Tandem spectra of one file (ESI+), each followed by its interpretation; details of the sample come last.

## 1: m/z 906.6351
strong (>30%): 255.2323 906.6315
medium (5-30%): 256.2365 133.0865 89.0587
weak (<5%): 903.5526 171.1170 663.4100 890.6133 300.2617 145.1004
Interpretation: Likely CCCCCCCCCCCCCC(=O)OCCOCCOCCOCCOCCOCCOCCOCCOCCOCCOCCOCCOCCOCCOCCO or a close isomer (C44H88O17, [M+NH4]+). Confidence 0.75. Retention 406 s.
Fragment ions: 906.6315 precursor; 255.2323 C16H31O2+; 133.0865 C6H13O3+; 89.0587 C4H9O2+
Structure candidates for C44H88O17 [M+NH4]+, most likely first: 75% CCCCCCCCCCCCCC(=O)OCCOCCOCCOCCOCCOCCOCCOCCOCCOCCOCCOCCOCCOCCOCCO; 25% other

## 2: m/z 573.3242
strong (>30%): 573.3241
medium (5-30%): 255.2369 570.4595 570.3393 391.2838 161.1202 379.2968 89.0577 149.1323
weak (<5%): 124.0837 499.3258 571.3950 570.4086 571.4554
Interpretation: By mass alone: 149.1323 C11H17+. Retention 402 s.

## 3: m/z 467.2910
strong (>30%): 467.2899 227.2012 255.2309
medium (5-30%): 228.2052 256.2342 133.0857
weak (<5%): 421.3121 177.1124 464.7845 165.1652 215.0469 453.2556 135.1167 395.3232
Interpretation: Tentative composition C28H39N2O4+. This scan alone may not settle the call. Confidence 0.84. Retention 407 s.
Fragment ions: 467.2899 precursor; 255.2309 C16H31O2+; 227.2012 C14H27O2+

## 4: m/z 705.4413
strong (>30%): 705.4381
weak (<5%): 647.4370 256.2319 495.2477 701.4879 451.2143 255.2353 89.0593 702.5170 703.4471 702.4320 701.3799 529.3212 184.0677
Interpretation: Ion formula C34H66NaO13+; adduct and structure open. This scan alone may not settle the call. Retention 411 s.

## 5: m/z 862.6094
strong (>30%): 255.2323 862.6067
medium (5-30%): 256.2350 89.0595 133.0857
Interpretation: Likely CCCCCCCCCCCCCC(=O)OCCOCCOCCOCCOCCOCCOCCOCCOCCOCCOCCOCCOCCOCCO or a close isomer (C42H84O16, [M+NH4]+). Confidence 0.78. Retention 407 s.
Fragment ions: 862.6067 precursor; 255.2323 C16H31O2+; 133.0857 C6H13O3+; 89.0595 C4H9O2+
Structure candidates for C42H84O16 [M+NH4]+, most likely first: 78% CCCCCCCCCCCCCC(=O)OCCOCCOCCOCCOCCOCCOCCOCCOCCOCCOCCOCCOCCOCCO; 22% other

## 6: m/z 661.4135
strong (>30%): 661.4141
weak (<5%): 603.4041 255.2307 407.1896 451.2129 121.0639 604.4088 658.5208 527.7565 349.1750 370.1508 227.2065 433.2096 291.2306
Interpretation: Ion formula C32H62NaO12+; adduct and structure open. This scan alone may not settle the call. Retention 412 s.

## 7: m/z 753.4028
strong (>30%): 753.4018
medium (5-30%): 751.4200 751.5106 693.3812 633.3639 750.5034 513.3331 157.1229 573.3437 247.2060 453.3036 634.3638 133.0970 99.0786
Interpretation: Losses from the precursor: C2H4O2 to 693.3812. By mass alone: 157.1229 C9H17O2+, 133.0970 C5H13N2O2+. Retention 403 s.

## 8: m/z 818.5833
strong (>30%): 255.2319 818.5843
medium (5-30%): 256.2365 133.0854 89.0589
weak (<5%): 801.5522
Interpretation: Likely CCCCCCCCCCCCCC(=O)OCCOCCOCCOCCOCCOCCOCCOCCOCCOCCOCCOCCOCCO or a close isomer (C40H80O15, [M+NH4]+). Confidence 0.78. Retention 409 s.
Fragment ions: 818.5843 precursor; 255.2319 C16H31O2+; 133.0854 C6H13O3+; 89.0589 C4H9O2+
Structure candidates for C40H80O15 [M+NH4]+, most likely first: 78% CCCCCCCCCCCCCC(=O)OCCOCCOCCOCCOCCOCCOCCOCCOCCOCCOCCOCCOCCO; 22% other

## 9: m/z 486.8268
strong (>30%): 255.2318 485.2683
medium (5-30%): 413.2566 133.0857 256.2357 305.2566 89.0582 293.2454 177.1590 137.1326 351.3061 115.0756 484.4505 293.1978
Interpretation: By mass alone: 137.1326 C10H17+, 115.0756 C6H11O2+. Retention 405 s.

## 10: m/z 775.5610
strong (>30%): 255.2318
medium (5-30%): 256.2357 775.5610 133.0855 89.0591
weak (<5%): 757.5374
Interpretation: Tentative composition C39H81O14+. The selected precursor is its M+2 isotope peak. Confidence 0.68. Retention 410 s.

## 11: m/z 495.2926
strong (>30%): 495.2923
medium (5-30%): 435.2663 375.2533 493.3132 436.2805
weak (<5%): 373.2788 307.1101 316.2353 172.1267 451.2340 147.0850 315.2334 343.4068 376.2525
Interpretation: Tentative composition C25H44NaO8+. This scan alone may not settle the call. Retention 403 s.

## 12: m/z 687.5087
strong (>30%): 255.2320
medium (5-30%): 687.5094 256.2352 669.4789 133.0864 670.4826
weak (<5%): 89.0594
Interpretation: Ion C35H73O12+, likely [M+H]+ of C35H72O12; structure open. The selected precursor is its M+2 isotope peak. Confidence 0.71. Retention 412 s.

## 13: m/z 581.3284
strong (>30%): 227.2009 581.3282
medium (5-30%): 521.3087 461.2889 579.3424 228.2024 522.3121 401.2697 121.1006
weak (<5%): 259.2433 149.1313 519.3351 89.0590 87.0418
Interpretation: Tentative composition C29H50NaO10+. This scan alone may not settle the call. Confidence 0.62. Retention 401 s.
Fragment ions: 581.3282 precursor; 227.2009 C14H27O2+; 149.1313 C11H17+; 121.1006 C9H13+

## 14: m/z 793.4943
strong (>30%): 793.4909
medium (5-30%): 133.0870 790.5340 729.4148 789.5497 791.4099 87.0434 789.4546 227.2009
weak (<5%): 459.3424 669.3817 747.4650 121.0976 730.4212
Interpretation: Tentative composition C38H74NaO15+. Another ion of the same compound would help confirm this. Retention 400 s.

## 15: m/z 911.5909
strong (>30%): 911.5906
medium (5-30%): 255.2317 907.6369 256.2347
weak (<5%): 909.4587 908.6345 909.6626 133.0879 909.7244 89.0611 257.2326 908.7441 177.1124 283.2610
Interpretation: Likely CCCCCCCCCCCCCC(=O)OCCOCCOCCOCCOCCOCCOCCOCCOCCOCCOCCOCCOCCOCCOCCO or a close isomer (C44H88O17, [M+Na]+). Retention 407 s.

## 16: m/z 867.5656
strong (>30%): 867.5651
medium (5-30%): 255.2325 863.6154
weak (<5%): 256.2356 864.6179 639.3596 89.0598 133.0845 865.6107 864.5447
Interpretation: Tentative composition C42H84NaO16+. Another ion of the same compound would help confirm this. Retention 407 s.

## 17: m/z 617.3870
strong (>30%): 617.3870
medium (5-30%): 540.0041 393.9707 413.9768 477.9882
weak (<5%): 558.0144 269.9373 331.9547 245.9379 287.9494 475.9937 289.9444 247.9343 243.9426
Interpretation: Tentative composition C30H58NaO11+. This scan alone may not settle the call. Retention 413 s.

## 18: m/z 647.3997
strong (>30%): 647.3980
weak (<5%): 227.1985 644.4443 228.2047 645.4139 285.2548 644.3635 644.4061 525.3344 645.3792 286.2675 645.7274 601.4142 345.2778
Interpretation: Unassigned. Retention 400 s.

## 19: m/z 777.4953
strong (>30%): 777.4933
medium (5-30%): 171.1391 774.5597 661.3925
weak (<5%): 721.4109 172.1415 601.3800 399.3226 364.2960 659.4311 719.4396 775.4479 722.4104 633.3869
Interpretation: Tentative composition C38H74NaO14+. This scan alone may not settle the call. Retention 420 s.

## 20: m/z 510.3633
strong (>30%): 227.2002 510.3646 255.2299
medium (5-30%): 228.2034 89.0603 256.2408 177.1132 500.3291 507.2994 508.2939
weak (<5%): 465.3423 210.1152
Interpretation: Tentative composition C25H52NO9+. Confidence 0.66. Retention 405 s.
Fragment ions: 510.3646 precursor; 255.2299 C16H31O2+; 227.2002 C14H27O2+; 89.0603 C4H9O2+
Structure candidates for C25H48O9 [M+NH4]+, most likely first: 42% CCCCCCCCCCCC(=O)OCCOCCOCCOCCOCCOCC(=O)OC; 12% CCCCCCCCCCCC(=O)OCCOCCOCCOCCOCCOCCC(=O)O; 46% other

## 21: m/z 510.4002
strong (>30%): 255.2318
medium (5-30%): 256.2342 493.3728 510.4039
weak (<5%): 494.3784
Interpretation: [M+NH4]+ of C26H52O8; a weak lead is CCCCCCCCCCCCCC(=O)OCCOCCOCCOCCOCCOCCO or something close to it. Confidence 0.60. Retention 417 s.
Fragment ions: 510.4039 precursor; 493.3728 C26H53O8+ loss of NH3; 255.2318 C16H31O2+
Structure candidates for C26H52O8 [M+NH4]+, most likely first: 60% CCCCCCCCCCCCCC(=O)OCCOCCOCCOCCOCCOCCO; 40% other

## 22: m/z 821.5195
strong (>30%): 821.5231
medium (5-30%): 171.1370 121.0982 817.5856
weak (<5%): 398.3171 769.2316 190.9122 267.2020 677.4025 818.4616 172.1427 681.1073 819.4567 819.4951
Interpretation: Tentative composition C40H78NaO15+. This scan alone may not settle the call. Retention 420 s.

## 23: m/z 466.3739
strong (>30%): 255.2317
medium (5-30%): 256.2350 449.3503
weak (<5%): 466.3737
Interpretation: Ranked ion formulas (unconfirmed): C24H52NO7+ (score 0.57, explains 49%). Top candidate: [M+NH4]+ of C24H48O7. Retention 417 s.

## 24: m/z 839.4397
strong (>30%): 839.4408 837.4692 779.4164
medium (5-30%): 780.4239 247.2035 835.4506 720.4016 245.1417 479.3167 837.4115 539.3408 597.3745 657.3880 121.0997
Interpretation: Tentative composition C41H68NaO16+. Confidence 0.72. Retention 403 s.
Fragment ions: 839.4408 precursor; 779.4164 C39H64NaO14+ loss of C2H4O2; 720.4016 C37H61NaO12+•; 597.3745 C34H54NaO7+; 539.3408 C26H51O11+; 247.2035 C15H28NaO+

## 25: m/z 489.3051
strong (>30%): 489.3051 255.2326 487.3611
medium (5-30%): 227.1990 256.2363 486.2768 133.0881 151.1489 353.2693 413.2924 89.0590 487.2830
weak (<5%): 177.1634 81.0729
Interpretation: Tentative composition C25H45O9+. This spectrum alone may not be enough to confirm it. Confidence 0.75. Retention 405 s.
Fragment ions: 489.3051 precursor; 353.2693 C21H37O4+; 255.2326 C16H31O2+; 227.1990 C14H27O2+; 177.1634 C13H21+; 89.0590 C4H9O2+

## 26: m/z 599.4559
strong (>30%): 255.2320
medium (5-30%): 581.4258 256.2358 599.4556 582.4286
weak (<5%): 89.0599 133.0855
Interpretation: Tentative composition C31H65O10+. The selected precursor is its M+2 isotope peak. Confidence 0.66. Retention 413 s.

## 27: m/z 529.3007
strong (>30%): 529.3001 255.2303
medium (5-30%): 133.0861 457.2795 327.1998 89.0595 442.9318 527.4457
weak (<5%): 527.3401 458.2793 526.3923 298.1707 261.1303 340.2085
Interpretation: By mass alone: 133.0861 C6H13O3+, 89.0595 C4H9O2+. Often a marker: 133.0861 (polyethylene glycol unit); isomers are possible. Retention 404 s.

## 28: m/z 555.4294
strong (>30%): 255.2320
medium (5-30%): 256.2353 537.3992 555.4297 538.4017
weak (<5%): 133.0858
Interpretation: Tentative composition C29H61O9+. The selected precursor is its M+2 isotope peak. Confidence 0.63. Retention 415 s.

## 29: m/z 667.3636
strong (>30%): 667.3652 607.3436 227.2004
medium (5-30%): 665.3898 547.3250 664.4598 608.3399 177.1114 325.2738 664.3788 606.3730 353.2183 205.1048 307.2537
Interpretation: Losses from the precursor: C2H4O2 to 607.3436. Retention 400 s.

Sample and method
Organism or sample type: Homo sapiens
Mass spectrometer: maXis impact HD
Material: stool (fecal swab)
Extract: 90% ethanol-water
Method: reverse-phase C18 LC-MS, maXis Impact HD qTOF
Study: American Gut Phase 1 - Metabolomics
Keywords: human, stool, fecal, metabolome
MassIVE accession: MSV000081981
